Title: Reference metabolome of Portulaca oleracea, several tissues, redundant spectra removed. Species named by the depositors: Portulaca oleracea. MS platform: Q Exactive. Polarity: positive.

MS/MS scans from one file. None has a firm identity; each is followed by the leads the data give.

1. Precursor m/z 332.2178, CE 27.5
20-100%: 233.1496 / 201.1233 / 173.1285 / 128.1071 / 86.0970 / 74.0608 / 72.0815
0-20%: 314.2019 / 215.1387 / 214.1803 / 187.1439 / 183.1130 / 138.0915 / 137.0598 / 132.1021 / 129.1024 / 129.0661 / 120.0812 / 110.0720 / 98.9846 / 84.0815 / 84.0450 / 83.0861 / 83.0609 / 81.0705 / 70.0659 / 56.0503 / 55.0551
Ion C15H30N3O5+, likely [M+H]+ of C15H29N3O5; structure open. Estimated probability 0.95.
Assigned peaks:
- 233.1496 C10H21N2O4+ (C5H9NO lost)
- 214.1803 C12H24NO2+
- 201.1233 C9H17N2O3+
- 187.1439 C9H19N2O2+
- 183.1130 C9H15N2O2+
- 173.1285 C8H17N2O2+
- 138.0915 C8H12NO+
- 132.1021 C6H14NO2+
- 129.1024 C6H13N2O+
- 129.0661 C5H9N2O2+
- 128.1071 C7H14NO+
- 120.0812 C8H10N+
- 86.0970 C5H12N+
- 84.0815 C5H10N+
- 84.0450 C4H6NO+
- 83.0861 C6H11+
- 83.0609 C4H7N2+
- 74.0608 C3H8NO+
- 72.0815 C4H10N+
- 70.0659 C4H8N+
- 56.0503 C3H6N+
- 55.0551 C4H7+
Candidates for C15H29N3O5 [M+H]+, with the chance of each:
- Leu-Thr-Val, CC(C)CC(N)C(=O)NC(C(=O)NC(C(=O)O)C(C)C)C(C)O, p=7%
- Val-Thr-Leu, CC(C)CC(NC(=O)C(NC(=O)C(N)C(C)C)C(C)O)C(=O)O, p=7%
- other, p=86%

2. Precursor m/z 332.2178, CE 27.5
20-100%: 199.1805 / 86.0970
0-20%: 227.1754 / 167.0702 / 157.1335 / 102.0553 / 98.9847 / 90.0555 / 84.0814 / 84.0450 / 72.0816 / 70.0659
Ion C15H30N3O5+, likely [M+H]+ of C15H29N3O5; structure open. Class: Polypeptides. Estimated probability 0.95.
Assigned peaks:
- 227.1754 C12H23N2O2+
- 199.1805 C11H23N2O+
- 167.0702 C9H11O3+
- 157.1335 C8H17N2O+
- 90.0555 C3H8NO2+
- 86.0970 C5H12N+
- 84.0814 C5H10N+
- 84.0450 C4H6NO+
- 72.0816 C4H10N+
- 70.0659 C4H8N+
Candidates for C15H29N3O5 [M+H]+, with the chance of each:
- Ile-Ile-Ser, CCC(C)C(N)C(=O)NC(C(=O)NC(CO)C(=O)O)C(C)CC, p=9%
- Ile-Leu-Ser, CCC(C)C(N)C(=O)NC(CC(C)C)C(=O)NC(CO)C(=O)O, p=8%
- Leu-Ile-Ser, CCC(C)C(NC(=O)C(N)CC(C)C)C(=O)NC(CO)C(=O)O, p=7%
- Leu-Leu-Ser, CC(C)CC(N)C(=O)NC(CC(C)C)C(=O)NC(CO)C(=O)O, p=5%
- other, p=71%

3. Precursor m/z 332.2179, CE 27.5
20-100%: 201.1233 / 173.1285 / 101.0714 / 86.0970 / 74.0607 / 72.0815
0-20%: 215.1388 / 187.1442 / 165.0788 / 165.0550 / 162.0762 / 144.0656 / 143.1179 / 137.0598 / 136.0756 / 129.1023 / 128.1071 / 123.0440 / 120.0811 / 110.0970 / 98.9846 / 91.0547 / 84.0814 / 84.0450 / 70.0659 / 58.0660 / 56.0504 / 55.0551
Ion C15H30N3O5+, likely [M+H]+ of C15H29N3O5; structure open. Estimated probability 0.96.
Assigned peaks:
- 215.1388 C10H19N2O3+
- 201.1233 C9H17N2O3+
- 187.1442 C9H19N2O2+
- 173.1285 C8H17N2O2+
- 162.0762 C6H12NO4+
- 144.0656 C6H10NO3+
- 143.1179 C7H15N2O+
- 137.0598 C8H9O2+
- 129.1023 C6H13N2O+
- 128.1071 C7H14NO+
- 123.0440 C7H7O2+
- 120.0811 C8H10N+
- 110.0970 C7H12N+
- 101.0714 C4H9N2O+
- 91.0547 C7H7+
- 86.0970 C5H12N+
- 84.0814 C5H10N+
- 84.0450 C4H6NO+
- 74.0607 C3H8NO+
- 72.0815 C4H10N+
- 70.0659 C4H8N+
- 58.0660 C3H8N+
- 56.0504 C3H6N+
- 55.0551 C4H7+
Candidates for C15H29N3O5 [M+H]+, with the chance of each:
- Thr-Val-Leu, CC(C)CC(NC(=O)C(NC(=O)C(N)C(C)O)C(C)C)C(=O)O, p=20%
- Thr-Val-Ile, CCC(C)C(NC(=O)C(NC(=O)C(N)C(C)O)C(C)C)C(=O)O, p=14%
- other, p=66%

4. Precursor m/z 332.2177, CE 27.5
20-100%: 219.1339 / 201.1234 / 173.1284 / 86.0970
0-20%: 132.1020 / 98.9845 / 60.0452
[M+H]+ of C15H29N3O5; a weak lead is Leu-Ser-Ile, CCC(C)C(NC(=O)C(CO)NC(=O)C(N)CC(C)C)C(=O)O or something close to it. Estimated probability 0.51.
Assigned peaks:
- 219.1339 C9H19N2O4+
- 201.1234 C9H17N2O3+
- 173.1284 C8H17N2O2+
- 132.1020 C6H14NO2+
- 86.0970 C5H12N+
- 60.0452 C2H6NO+
Candidates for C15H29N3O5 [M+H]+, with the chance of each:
- Ile-Ser-Ile, CCC(C)C(N)C(=O)NC(CO)C(=O)NC(C(=O)O)C(C)CC, p=11%
- Leu-Ser-Leu, CC(C)CC(N)C(=O)NC(CO)C(=O)NC(CC(C)C)C(=O)O, p=6%
- Ile-Ser-Leu, CCC(C)C(N)C(=O)NC(CO)C(=O)NC(CC(C)C)C(=O)O, p=4%
- Leu-Ser-Ile, CCC(C)C(NC(=O)C(CO)NC(=O)C(N)CC(C)C)C(=O)O, p=4%
- other, p=75%

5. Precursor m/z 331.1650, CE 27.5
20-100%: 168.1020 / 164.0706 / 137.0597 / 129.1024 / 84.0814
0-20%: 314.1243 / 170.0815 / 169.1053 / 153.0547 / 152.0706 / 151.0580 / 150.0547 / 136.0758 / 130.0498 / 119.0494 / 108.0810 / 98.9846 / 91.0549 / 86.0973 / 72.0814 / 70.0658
Best ion formula, uncertain: C18H23N2O4+. Estimated probability 0.59.
Assigned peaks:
- 170.0815 C8H12NO3+
- 168.1020 C9H14NO2+
- 164.0706 C9H10NO2+
- 153.0547 C8H9O3+
- 152.0706 C8H10NO2+
- 150.0547 C8H8NO2+
- 137.0597 C8H9O2+
- 136.0758 C8H10NO+
- 129.1024 C6H13N2O+
- 108.0810 C7H10N+
- 91.0549 C7H7+
- 86.0973 C5H12N+
- 84.0814 C5H10N+
- 70.0658 C4H8N+

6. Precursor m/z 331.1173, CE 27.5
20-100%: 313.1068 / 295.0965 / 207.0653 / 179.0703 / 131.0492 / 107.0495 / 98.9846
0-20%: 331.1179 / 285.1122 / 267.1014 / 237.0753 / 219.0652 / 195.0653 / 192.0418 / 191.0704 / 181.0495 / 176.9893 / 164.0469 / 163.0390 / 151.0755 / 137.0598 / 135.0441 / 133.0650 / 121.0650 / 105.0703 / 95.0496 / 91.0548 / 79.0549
[M+H]+ of C18H18O6; a weak lead is Smilachromanone, COc1cc2c(c(O)c1C)C(=O)C(O)(Cc1ccc(O)cc1)CO2 or something close to it. Estimated probability 0.50.
Assigned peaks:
- 331.1179 C18H19O6+ precursor
- 313.1068 C18H17O5+ (H2O lost)
- 295.0965 C18H15O4+ (2 H2O lost)
- 285.1122 C17H17O4+ (CH2O2 lost)
- 267.1014 C17H15O3+ (CH2O2 + H2O lost)
- 237.0753 C12H13O5+ (C6H6O lost)
- 219.0652 C12H11O4+
- 207.0653 C11H11O4+
- 195.0653 C10H11O4+
- 192.0418 C10H8O4+•
- 191.0704 C11H11O3+
- 181.0495 C9H9O4+
- 179.0703 C10H11O3+
- 151.0755 C9H11O2+
- 137.0598 C8H9O2+
- 135.0441 C8H7O2+
- 133.0650 C9H9O+
- 131.0492 C9H7O+
- 121.0650 C8H9O+
- 107.0495 C7H7O+
- 95.0496 C6H7O+
- 91.0548 C7H7+
- 79.0549 C6H7+
Candidates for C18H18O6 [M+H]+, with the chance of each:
- Smilachromanone, COc1cc2c(c(O)c1C)C(=O)C(O)(Cc1ccc(O)cc1)CO2, p=7%
- Cc1c(O)c(C)c2c(c1O)C(=O)C(O)(Cc1ccc(O)cc1)CO2, p=4%
- other, p=89%

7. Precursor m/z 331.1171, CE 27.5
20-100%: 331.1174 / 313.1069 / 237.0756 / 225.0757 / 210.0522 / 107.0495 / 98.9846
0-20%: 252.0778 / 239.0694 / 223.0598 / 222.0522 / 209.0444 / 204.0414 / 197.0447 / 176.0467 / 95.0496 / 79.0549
[M+H]+ of C18H18O6; a weak lead is COc1cc2c(c(O)c1OC)C(=O)C(Cc1ccccc1O)CO2 or something close to it. Class: Homoisoflavonoids. Estimated probability 0.52.
Assigned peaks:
- 331.1174 C18H19O6+ precursor
- 313.1069 C18H17O5+ (H2O lost)
- 237.0756 C12H13O5+ (C6H6O lost)
- 225.0757 C11H13O5+
- 223.0598 C11H11O5+
- 222.0522 C11H10O5+•
- 210.0522 C10H10O5+•
- 209.0444 C10H9O5+
- 107.0495 C7H7O+
- 95.0496 C6H7O+
- 79.0549 C6H7+
Candidates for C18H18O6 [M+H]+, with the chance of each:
- COc1cc2c(c(O)c1OC)C(=O)C(Cc1ccccc1O)CO2, p=26%
- other, p=74%

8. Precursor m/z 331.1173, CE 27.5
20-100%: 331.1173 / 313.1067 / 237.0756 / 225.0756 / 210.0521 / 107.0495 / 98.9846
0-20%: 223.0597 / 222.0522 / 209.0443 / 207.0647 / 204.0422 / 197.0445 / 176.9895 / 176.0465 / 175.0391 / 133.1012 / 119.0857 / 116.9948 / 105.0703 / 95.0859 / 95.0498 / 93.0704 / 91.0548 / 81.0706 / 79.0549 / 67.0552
[M+H]+ of C18H18O6; a weak lead is COc1cc2c(c(O)c1OC)C(=O)C(Cc1ccccc1O)CO2 or something close to it. Class: Homoisoflavonoids. Estimated probability 0.52.
Assigned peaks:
- 331.1173 C18H19O6+ precursor
- 313.1067 C18H17O5+ (H2O lost)
- 237.0756 C12H13O5+ (C6H6O lost)
- 225.0756 C11H13O5+
- 223.0597 C11H11O5+
- 222.0522 C11H10O5+•
- 210.0521 C10H10O5+•
- 207.0647 C11H11O4+
- 197.0445 C9H9O5+
- 133.1012 C10H13+
- 119.0857 C9H11+
- 107.0495 C7H7O+
- 105.0703 C8H9+
- 95.0859 C7H11+
- 95.0498 C6H7O+
- 91.0548 C7H7+
- 81.0706 C6H9+
- 79.0549 C6H7+
Candidates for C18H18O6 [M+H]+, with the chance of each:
- COc1cc2c(c(O)c1OC)C(=O)C(Cc1ccccc1O)CO2, p=26%
- other, p=74%

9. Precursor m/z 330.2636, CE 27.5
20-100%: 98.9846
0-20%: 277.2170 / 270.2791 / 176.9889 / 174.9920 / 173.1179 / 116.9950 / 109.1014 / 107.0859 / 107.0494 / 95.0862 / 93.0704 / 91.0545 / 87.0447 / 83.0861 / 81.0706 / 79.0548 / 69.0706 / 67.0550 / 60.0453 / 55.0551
Ion C18H36NO4+, likely [M+NH4]+ of C18H32O4; structure open. Much of the strong signal is not assigned to this ion.

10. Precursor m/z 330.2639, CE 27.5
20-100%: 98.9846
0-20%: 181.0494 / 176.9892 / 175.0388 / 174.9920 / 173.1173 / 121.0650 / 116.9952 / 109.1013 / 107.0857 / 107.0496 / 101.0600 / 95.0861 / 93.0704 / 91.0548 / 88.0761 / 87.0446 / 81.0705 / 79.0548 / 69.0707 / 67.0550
Ion C18H36NO4+, likely [M+NH4]+ of C18H32O4; structure open. Much of the strong signal is not assigned to this ion.

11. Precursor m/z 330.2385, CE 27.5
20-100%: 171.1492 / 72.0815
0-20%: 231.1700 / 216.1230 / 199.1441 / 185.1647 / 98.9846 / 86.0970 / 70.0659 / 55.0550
Ion C16H32N3O4+, likely [M+H]+ of C16H31N3O4; structure open. Estimated probability 0.98.
Assigned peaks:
- 231.1700 C11H23N2O3+ (C5H9NO lost)
- 199.1441 C10H19N2O2+
- 185.1647 C10H21N2O+
- 171.1492 C9H19N2O+
- 86.0970 C5H12N+
- 72.0815 C4H10N+
- 55.0550 C4H7+
Candidates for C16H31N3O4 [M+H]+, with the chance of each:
- Val-Val-Leu, CC(C)CC(NC(=O)C(NC(=O)C(N)C(C)C)C(C)C)C(=O)O, p=29%
- Val-Val-Ile, CCC(C)C(NC(=O)C(NC(=O)C(N)C(C)C)C(C)C)C(=O)O, p=18%
- other, p=53%

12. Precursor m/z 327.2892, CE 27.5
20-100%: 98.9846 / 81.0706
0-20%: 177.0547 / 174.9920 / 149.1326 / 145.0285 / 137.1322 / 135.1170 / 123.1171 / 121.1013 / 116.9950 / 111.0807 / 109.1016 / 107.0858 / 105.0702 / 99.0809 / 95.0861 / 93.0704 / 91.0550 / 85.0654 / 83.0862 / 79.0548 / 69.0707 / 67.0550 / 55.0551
Ion C20H39O3+, likely [M+H]+ of C20H38O3; structure open. Much of the strong signal is not assigned to this ion.

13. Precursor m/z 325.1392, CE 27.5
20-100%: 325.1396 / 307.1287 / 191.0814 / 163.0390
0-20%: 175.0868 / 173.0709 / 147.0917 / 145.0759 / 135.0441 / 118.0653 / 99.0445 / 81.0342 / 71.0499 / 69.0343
Likely Quinoxalinedione + 2Methyl +, Cc1cc2[nH]c(=O)c(=O)n(CC(O)C(O)C(O)CO)c2cc1C (C15H20N2O6, [M+H]+). Class: Diazanaphthalenes. Estimated probability 0.75.
Assigned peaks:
- 325.1396 C15H21N2O6+ precursor
- 307.1287 C15H19N2O5+ (H2O lost)
- 191.0814 C10H11N2O2+ (*n1c(=O)c(=O)[nH]c2cc(C)c(C)cc21)
- 175.0868 C10H11N2O+
- 173.0709 C10H9N2O+
- 163.0390 C9H7O3+
- 147.0917 C9H11N2+
- 145.0759 C9H9N2+
- 118.0653 C8H8N+
- 99.0445 C5H7O2+
- 81.0342 C5H5O+
- 71.0499 C4H7O+
- 69.0343 C4H5O+
Candidates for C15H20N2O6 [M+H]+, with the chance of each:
- Quinoxalinedione + 2Methyl +, Cc1cc2[nH]c(=O)c(=O)n(CC(O)C(O)C(O)CO)c2cc1C, p=75%
- other, p=25%

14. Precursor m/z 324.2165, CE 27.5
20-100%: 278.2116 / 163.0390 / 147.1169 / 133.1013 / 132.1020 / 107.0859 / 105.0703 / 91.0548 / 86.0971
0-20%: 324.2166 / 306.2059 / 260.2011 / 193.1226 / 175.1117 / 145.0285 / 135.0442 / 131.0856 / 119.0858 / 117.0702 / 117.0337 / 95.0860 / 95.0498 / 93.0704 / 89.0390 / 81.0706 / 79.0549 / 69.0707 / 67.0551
Likely JA-L-Ile, CCC=CCC1C(=O)CCC1CC(=O)NC(C(=O)O)C(C)CC or a close isomer (C18H29NO4, [M+H]+). Class: Carboxylic acids and derivatives. Estimated probability 0.88.
Assigned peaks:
- 324.2166 C18H30NO4+ precursor
- 306.2059 C18H28NO3+ (H2O lost)
- 278.2116 C17H28NO2+ (CH2O2 lost)
- 260.2011 C17H26NO+ (CH2O2 + H2O lost)
- 193.1226 C12H17O2+
- 175.1117 C12H15O+
- 163.0390 C9H7O3+
- 147.1169 C11H15+
- 145.0285 C9H5O2+
- 135.0442 C8H7O2+
- 133.1013 C10H13+
- 132.1020 C6H14NO2+
- 131.0856 C10H11+
- 119.0858 C9H11+
- 117.0702 C9H9+
- 117.0337 C8H5O+
- 107.0859 C8H11+
- 105.0703 C8H9+
- 95.0860 C7H11+
- 95.0498 C6H7O+
- 93.0704 C7H9+
- 91.0548 C7H7+
- 89.0390 C7H5+
- 86.0971 C5H12N+
- 81.0706 C6H9+
- 79.0549 C6H7+
- 69.0707 C5H9+
- 67.0551 C5H7+
Candidates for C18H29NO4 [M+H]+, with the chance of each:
- JA-L-Ile, CCC=CCC1C(=O)CCC1CC(=O)NC(C(=O)O)C(C)CC, p=88%
- CCC=CCC1C(=O)CCC1CC(=O)NC(CC(C)C)C(=O)O, p=3%
- other, p=9%

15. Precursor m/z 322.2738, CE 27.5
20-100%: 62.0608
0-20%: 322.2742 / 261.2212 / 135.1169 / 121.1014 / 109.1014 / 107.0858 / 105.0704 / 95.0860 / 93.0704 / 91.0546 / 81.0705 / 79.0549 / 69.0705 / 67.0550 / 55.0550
A weak lead: NAE 18:3, C20H35NO2, [M+H]+. Estimated probability 0.98.
Assigned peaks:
- 322.2742 C20H36NO2+ precursor
- 261.2212 C18H29O+ (C2H7NO lost)
- 121.1014 C9H13+
- 109.1014 C8H13+
- 107.0858 C8H11+
- 95.0860 C7H11+
- 93.0704 C7H9+
- 91.0546 C7H7+
- 81.0705 C6H9+
- 79.0549 C6H7+
- 69.0705 C5H9+
- 67.0550 C5H7+
- 62.0608 C2H8NO+
- 55.0550 C4H7+

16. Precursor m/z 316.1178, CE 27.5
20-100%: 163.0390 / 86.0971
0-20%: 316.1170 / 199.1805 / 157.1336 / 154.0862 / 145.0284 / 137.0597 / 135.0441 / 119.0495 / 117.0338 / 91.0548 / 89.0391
Likely O=C(C=Cc1ccc(O)c(O)c1)NCCc1ccc(O)c(O)c1 (C17H17NO5, [M+H]+). Estimated probability 0.71.
Assigned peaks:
- 316.1170 C17H18NO5+ precursor
- 163.0390 C9H7O3+ caffeoyl acylium
- 154.0862 C8H12NO2+ (*NCCc1ccc(O)c(O)c1)
- 145.0284 C9H5O2+
- 137.0597 C8H9O2+
- 135.0441 C8H7O2+
- 119.0495 C8H7O+
- 117.0338 C8H5O+
- 91.0548 C7H7+ benzyl/tropylium
- 89.0391 C7H5+
- 86.0971 C5H12N+
Candidates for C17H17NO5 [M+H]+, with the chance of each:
- O=C(C=Cc1ccc(O)c(O)c1)NCCc1ccc(O)c(O)c1, p=71%
- C=C(C(=O)NCCc1ccc(O)c(O)c1)c1ccc(O)c(O)c1, p=3%
- other, p=26%

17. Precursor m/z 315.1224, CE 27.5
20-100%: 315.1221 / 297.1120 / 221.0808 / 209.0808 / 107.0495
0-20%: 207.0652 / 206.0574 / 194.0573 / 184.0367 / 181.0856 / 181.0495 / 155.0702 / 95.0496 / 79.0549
[M+H]+ of C18H18O5; a weak lead is COc1cc(OC)c2c(c1)OCC(Cc1ccccc1O)C2=O or something close to it. Class: Homoisoflavonoids. Estimated probability 0.51.
Assigned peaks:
- 315.1221 C18H19O5+ precursor
- 297.1120 C18H17O4+ (H2O lost)
- 221.0808 C12H13O4+ (C6H6O lost)
- 209.0808 C11H13O4+
- 207.0652 C11H11O4+
- 181.0495 C9H9O4+
- 107.0495 C7H7O+
- 79.0549 C6H7+
Candidates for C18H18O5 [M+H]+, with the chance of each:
- COc1cc(OC)c2c(c1)OCC(Cc1ccccc1O)C2=O, p=35%
- other, p=65%

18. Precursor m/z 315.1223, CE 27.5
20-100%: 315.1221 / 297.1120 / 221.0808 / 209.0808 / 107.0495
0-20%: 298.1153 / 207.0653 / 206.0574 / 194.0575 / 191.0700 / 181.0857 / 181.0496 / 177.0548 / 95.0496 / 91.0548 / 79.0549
[M+H]+ of C18H18O5; a weak lead is COc1cc(OC)c2c(c1)OCC(Cc1ccccc1O)C2=O or something close to it. Class: Homoisoflavonoids. Estimated probability 0.51.
Assigned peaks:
- 315.1221 C18H19O5+ precursor
- 297.1120 C18H17O4+ (H2O lost)
- 221.0808 C12H13O4+ (C6H6O lost)
- 209.0808 C11H13O4+
- 207.0653 C11H11O4+
- 181.0496 C9H9O4+
- 107.0495 C7H7O+
- 95.0496 C6H7O+
- 79.0549 C6H7+
Candidates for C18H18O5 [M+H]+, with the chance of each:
- COc1cc(OC)c2c(c1)OCC(Cc1ccccc1O)C2=O, p=35%
- other, p=65%

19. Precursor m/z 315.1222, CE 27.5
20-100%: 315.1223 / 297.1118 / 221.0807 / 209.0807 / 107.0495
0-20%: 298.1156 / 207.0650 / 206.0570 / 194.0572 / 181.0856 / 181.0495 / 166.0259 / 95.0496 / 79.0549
[M+H]+ of C18H18O5; a weak lead is COc1cc(OC)c2c(c1)OCC(Cc1ccccc1O)C2=O or something close to it. Class: Homoisoflavonoids. Estimated probability 0.51.
Assigned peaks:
- 315.1223 C18H19O5+ precursor
- 297.1118 C18H17O4+ (H2O lost)
- 221.0807 C12H13O4+ (C6H6O lost)
- 209.0807 C11H13O4+
- 207.0650 C11H11O4+
- 181.0856 C10H13O3+
- 181.0495 C9H9O4+
- 107.0495 C7H7O+
- 79.0549 C6H7+
Candidates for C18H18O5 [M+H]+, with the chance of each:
- COc1cc(OC)c2c(c1)OCC(Cc1ccccc1O)C2=O, p=35%
- other, p=65%
